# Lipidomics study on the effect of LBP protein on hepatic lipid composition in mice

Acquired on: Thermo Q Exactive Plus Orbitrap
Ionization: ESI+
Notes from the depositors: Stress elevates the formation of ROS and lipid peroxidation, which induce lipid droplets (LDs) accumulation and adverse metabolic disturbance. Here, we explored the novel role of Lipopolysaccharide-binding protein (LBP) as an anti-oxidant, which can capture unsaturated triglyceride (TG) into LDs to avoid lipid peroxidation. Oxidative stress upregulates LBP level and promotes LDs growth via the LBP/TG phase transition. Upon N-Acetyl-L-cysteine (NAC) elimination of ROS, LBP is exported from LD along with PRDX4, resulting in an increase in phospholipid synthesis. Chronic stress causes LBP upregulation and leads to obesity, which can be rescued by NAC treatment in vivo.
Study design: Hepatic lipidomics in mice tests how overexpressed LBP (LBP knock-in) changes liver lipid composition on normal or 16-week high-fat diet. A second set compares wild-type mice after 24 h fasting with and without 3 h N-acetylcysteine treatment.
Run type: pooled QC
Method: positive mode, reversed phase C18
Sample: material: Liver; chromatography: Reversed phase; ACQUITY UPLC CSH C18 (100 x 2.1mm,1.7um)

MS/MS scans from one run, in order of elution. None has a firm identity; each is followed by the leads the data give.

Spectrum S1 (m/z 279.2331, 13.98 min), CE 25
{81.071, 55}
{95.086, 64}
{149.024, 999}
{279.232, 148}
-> Composition C18H31O2+; not identified further. Some main peaks are unassigned, so the spectrum may be mixed. The spectrum may be mixed.

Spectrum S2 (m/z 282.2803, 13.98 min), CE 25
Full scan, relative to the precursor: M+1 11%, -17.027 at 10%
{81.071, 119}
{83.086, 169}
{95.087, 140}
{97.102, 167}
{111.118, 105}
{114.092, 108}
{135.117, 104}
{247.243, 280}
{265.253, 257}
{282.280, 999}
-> A weak lead: FA 18:1 amide, C18H35NO, [M+H]+. (p = 0.63).
Peak assignments: 282.280 precursor; 247.243 C18H31+ (H2O + NH3 lost); 135.117 C10H15+; 114.092 C6H12NO+; 111.118 C8H15+; 97.102 C7H13+; 95.087 C7H11+; 83.086 C6H11+; 81.071 C6H9+

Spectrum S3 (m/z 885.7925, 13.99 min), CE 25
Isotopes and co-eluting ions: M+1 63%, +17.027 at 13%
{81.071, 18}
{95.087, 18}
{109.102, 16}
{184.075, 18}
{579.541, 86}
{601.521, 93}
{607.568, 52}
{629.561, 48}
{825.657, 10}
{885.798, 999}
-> Best ion formula, uncertain: C55H106NaO6+.
Peak assignments: 885.798 precursor; 607.568 C37H76NaO4+; 601.521 C37H70NaO4+; 579.541 C37H71O4+; 184.075 C9H12O4+•; 109.102 C8H13+; 95.087 C7H11+; 81.071 C6H9+

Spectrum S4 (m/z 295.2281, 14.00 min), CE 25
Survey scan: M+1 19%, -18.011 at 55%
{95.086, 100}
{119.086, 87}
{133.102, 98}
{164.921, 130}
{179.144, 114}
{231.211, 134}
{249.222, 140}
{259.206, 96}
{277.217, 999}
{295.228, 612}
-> Composition C18H31O3+; not identified further.

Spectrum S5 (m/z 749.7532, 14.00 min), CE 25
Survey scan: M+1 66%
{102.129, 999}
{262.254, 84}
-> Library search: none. Candidate ion formulas, none certain: C48H97N2O3+ 0.36. Low-mass fragments fit 102.129 C6H16N+.

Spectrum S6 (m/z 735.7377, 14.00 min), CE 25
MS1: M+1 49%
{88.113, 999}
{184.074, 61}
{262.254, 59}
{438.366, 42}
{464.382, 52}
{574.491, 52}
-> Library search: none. Candidate ion formulas, none certain: C47H95N2O3+ 0.54. If right, neutral C47H94N2O3, [M+H]+. Low-mass fragments fit 88.113 C5H14N+.

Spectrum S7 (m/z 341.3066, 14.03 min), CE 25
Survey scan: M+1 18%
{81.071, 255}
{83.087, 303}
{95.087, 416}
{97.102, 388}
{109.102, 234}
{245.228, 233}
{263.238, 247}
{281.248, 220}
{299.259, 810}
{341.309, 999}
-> Composition C21H41O3+; not identified further. Possibly formed in the source. (p = 0.99).
Peak assignments: 341.309 precursor; 263.238 C18H31O+ (C3H10O2 lost); 245.228 C18H29+ (C3H12O3 lost); 109.102 C8H13+; 97.102 C7H13+; 95.087 C7H11+; 83.087 C6H11+; 81.071 C6H9+

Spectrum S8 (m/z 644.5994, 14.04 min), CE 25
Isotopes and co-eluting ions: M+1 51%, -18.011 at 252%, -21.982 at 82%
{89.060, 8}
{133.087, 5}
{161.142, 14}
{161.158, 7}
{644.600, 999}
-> Probably Cer 40:1;O2, C40H79NO3, as [M+Na]+. (p = 0.73)
